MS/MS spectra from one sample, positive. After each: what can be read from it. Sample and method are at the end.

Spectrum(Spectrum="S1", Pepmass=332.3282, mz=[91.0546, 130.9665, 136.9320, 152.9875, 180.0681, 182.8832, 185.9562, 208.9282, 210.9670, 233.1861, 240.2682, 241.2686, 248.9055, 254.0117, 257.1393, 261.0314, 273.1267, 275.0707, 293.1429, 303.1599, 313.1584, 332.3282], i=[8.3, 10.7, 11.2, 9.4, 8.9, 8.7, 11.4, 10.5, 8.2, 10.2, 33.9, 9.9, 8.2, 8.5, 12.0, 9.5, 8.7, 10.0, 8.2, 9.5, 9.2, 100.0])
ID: Ion formula probably C23H42N+. A better scan would help confirm this. Eluted at 594 s.

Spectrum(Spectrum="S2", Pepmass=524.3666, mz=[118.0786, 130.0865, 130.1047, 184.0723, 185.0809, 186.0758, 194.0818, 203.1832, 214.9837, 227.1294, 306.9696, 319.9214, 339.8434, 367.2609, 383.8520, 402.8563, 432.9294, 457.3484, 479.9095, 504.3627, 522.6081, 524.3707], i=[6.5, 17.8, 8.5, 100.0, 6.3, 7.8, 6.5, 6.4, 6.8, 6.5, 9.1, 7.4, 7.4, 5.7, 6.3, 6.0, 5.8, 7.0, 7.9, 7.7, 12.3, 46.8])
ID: Ion formula C26H55NO7P+; adduct and structure open. A better scan would help confirm this. Estimated probability 0.95. Eluted at 596 s.

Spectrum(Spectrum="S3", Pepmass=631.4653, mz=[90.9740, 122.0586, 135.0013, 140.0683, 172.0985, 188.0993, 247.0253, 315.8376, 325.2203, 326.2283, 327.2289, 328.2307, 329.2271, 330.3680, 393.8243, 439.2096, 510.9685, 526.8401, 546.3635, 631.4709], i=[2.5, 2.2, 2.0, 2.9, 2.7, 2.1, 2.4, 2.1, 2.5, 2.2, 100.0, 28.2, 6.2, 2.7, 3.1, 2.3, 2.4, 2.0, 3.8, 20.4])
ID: Ion formula probably C40H64NaO4+. A better scan would help confirm this. Estimated probability 0.67. Eluted at 601 s.

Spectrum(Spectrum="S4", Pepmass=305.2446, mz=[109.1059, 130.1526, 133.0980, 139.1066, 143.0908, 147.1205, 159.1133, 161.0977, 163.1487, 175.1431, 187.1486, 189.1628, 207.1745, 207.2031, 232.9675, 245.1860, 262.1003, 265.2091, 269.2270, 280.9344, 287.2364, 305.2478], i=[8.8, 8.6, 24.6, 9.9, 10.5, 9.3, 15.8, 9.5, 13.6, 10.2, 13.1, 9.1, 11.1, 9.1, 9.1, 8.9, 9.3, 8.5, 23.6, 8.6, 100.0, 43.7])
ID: Ion formula probably C18H34NaO2+. This ion alone may not settle the call. Estimated probability 0.74. Eluted at 601 s.

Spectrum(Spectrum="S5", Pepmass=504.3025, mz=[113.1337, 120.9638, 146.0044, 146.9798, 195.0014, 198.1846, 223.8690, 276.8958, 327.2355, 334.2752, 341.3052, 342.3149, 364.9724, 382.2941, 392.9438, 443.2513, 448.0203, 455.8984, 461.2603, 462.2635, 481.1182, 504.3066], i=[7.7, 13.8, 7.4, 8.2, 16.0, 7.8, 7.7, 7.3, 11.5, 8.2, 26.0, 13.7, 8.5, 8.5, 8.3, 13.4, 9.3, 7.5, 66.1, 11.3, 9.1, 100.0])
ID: Tentatively the lipid LPE 18:0 (C23H48NO7P, [M+Na]+). A better scan would help confirm this. Estimated probability 0.59. Eluted at 603 s.

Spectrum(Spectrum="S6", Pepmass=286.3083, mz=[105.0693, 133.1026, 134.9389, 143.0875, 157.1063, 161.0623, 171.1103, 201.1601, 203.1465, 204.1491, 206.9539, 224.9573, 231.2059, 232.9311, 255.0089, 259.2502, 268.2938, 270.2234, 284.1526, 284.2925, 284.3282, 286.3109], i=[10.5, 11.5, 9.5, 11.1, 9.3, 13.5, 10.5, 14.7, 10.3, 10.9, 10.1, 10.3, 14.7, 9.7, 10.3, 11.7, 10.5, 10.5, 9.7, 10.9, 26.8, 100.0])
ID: Ion formula probably C18H40NO+. A better scan would help confirm this. Eluted at 606 s.

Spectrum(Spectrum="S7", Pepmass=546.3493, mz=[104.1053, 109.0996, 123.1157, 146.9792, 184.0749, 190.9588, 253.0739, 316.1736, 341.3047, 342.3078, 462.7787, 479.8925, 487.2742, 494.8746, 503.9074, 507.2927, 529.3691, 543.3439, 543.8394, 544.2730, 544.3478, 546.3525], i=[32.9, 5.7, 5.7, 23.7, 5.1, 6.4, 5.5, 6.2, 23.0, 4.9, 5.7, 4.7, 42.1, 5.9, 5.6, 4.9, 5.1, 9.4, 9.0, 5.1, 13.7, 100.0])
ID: Ion formula C26H54NNaO7P+; adduct and structure open. A better scan would help confirm this. Eluted at 609 s.

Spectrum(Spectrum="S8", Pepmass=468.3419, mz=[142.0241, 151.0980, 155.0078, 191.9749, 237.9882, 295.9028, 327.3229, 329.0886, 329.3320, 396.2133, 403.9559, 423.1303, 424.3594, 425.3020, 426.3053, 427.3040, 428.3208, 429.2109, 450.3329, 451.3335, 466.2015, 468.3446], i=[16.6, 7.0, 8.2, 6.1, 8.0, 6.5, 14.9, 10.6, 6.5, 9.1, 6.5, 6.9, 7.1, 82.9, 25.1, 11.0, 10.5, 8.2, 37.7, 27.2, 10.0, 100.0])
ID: Ion formula probably C23H51NO6P+. A better scan would help confirm this. Estimated probability 0.56. Eluted at 616 s.

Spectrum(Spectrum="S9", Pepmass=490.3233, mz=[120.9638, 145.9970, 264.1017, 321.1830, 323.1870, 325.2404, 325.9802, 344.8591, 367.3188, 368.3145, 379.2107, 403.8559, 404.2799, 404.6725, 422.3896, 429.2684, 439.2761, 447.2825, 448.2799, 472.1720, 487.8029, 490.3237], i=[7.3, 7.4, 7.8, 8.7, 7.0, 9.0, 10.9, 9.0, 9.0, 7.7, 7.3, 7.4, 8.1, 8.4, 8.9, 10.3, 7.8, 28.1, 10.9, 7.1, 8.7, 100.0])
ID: Ion formula probably C23H50NNaO6P+. A better scan would help confirm this. Eluted at 617 s.

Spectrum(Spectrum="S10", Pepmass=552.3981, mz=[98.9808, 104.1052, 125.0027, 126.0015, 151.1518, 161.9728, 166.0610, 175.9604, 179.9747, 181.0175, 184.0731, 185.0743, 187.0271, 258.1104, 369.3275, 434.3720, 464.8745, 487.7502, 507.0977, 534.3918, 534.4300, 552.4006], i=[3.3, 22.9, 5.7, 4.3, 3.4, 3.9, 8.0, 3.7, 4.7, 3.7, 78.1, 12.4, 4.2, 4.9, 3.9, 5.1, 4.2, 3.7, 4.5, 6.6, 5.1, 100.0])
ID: Tentatively the lipid LPC 20:0 (C28H58NO7P, [M+H]+). Estimated probability 0.57. Eluted at 625 s.

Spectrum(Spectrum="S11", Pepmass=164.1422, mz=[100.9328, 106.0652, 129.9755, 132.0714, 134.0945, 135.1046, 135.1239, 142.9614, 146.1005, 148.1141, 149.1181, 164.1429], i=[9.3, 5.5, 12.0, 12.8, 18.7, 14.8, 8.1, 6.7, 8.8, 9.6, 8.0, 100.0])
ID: Ion formula probably C11H18N+. A better scan would help confirm this. Eluted at 627 s.

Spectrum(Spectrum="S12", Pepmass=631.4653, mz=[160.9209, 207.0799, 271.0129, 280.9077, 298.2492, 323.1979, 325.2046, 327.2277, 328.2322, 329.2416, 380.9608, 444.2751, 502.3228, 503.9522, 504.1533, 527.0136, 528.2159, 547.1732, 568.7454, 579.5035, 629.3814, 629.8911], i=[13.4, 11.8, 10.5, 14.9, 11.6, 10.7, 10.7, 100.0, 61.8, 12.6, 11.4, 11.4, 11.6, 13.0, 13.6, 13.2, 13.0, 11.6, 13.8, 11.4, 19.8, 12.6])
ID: Ion formula probably C40H64NaO4+. A better scan would help confirm this. Some main peaks are unassigned, so the spectrum may be mixed. Eluted at 628 s.

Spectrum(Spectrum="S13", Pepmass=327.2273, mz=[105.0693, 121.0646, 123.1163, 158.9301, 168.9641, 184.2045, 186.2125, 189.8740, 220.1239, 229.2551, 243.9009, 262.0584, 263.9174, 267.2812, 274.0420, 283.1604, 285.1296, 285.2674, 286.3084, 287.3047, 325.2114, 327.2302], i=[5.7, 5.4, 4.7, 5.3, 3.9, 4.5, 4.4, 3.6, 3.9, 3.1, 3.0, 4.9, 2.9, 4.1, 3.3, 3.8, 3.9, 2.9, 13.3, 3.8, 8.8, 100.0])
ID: Ion formula probably C20H32NaO2+. This ion alone may not settle the call. Eluted at 633 s.

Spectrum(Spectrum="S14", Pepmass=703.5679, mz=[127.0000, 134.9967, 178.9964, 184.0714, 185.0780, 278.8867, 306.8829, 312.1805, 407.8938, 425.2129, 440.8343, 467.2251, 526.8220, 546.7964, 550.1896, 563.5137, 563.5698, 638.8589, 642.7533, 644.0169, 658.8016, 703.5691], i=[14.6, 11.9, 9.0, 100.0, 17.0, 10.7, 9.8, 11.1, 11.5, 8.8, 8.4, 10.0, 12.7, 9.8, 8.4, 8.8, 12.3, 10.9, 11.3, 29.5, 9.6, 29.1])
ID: Ion formula probably C39H78N2O6P+. The selected precursor is its M+2 isotope peak. Eluted at 655 s.

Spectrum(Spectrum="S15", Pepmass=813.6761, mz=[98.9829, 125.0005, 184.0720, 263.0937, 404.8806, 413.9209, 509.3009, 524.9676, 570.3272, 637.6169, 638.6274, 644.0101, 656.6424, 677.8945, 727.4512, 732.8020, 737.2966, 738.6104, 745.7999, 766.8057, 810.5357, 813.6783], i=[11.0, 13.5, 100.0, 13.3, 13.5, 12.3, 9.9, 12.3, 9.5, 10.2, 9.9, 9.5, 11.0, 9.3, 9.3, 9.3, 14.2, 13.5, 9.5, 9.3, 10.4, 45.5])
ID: Ion formula probably C47H92N2O6P+. The selected precursor is its M+2 isotope peak. Estimated probability 0.51. Eluted at 663 s.

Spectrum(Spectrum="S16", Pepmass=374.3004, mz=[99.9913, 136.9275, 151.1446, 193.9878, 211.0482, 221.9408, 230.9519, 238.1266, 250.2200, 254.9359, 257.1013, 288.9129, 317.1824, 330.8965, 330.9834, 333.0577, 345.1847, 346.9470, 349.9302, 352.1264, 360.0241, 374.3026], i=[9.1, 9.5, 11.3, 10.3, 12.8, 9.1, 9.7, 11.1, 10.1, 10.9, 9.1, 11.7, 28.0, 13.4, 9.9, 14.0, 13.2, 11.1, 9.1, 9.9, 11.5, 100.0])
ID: Ion formula probably C22H41NNaO2+. This ion alone may not settle the call. Some main peaks are unassigned, so the spectrum may be mixed. Eluted at 670 s.

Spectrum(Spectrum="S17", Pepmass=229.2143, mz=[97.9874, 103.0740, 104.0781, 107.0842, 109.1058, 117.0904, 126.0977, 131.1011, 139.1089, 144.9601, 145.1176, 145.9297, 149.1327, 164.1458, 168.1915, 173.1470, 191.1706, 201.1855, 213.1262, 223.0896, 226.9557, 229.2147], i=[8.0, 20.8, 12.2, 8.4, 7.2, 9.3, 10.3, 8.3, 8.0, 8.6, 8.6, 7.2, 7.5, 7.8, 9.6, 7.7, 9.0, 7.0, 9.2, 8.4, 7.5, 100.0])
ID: Ion formula C14H29O2+; adduct and structure open. A better scan would help confirm this. Eluted at 673 s.

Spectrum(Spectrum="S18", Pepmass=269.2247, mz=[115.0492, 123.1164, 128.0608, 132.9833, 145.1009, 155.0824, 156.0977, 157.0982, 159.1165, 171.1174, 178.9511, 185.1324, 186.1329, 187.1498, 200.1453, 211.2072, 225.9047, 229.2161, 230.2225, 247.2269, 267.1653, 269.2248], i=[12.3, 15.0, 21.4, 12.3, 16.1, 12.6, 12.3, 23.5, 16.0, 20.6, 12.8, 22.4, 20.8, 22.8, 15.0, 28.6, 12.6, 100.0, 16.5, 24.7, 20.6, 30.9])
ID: Ion formula C20H29+; adduct and structure open. A better scan would help confirm this. Some main peaks are unassigned, so the spectrum may be mixed. Eluted at 675 s.

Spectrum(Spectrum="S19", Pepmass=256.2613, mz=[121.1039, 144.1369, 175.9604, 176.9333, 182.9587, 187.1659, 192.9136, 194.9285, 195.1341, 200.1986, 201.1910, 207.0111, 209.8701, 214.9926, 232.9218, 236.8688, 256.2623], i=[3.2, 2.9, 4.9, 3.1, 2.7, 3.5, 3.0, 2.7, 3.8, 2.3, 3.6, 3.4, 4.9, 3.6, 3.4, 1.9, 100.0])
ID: Ion formula probably C16H34NO+. A better scan would help confirm this. Eluted at 677 s.

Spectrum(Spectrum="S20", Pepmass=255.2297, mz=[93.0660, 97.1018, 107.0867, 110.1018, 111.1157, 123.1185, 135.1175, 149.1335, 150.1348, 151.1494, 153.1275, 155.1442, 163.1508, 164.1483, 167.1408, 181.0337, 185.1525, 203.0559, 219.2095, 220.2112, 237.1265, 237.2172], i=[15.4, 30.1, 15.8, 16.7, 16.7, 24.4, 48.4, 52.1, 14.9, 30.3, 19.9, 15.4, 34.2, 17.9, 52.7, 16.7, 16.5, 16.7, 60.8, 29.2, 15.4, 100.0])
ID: Ion formula C16H31O2+; adduct and structure open. A better scan would help confirm this. Eluted at 692 s.

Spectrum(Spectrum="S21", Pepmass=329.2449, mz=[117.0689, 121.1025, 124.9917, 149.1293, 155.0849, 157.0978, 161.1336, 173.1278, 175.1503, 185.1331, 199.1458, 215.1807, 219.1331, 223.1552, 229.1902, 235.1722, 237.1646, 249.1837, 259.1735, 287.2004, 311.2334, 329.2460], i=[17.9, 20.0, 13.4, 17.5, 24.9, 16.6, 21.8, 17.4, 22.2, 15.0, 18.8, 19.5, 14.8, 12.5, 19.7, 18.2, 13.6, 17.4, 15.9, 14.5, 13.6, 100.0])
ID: Ion formula C22H33O2+; adduct and structure open. A better scan would help confirm this. Some main peaks are unassigned, so the spectrum may be mixed. Eluted at 699 s.

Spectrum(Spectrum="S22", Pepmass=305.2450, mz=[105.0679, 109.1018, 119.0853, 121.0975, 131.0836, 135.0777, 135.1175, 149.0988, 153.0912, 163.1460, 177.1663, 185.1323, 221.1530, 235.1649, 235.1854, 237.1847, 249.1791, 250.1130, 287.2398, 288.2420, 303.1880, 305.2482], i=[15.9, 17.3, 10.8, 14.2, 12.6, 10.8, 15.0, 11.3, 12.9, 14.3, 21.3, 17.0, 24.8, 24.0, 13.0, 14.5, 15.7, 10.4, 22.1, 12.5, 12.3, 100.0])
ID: Ion formula C20H33O2+; adduct and structure open. A better scan would help confirm this. Eluted at 706 s.

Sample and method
Organism or sample type: Fusobacterium periodonticum
Instrument: maXis
Sample metadata: material: biofilm extract
Study: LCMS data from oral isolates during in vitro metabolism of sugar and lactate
Keywords: oral bacteria
Repository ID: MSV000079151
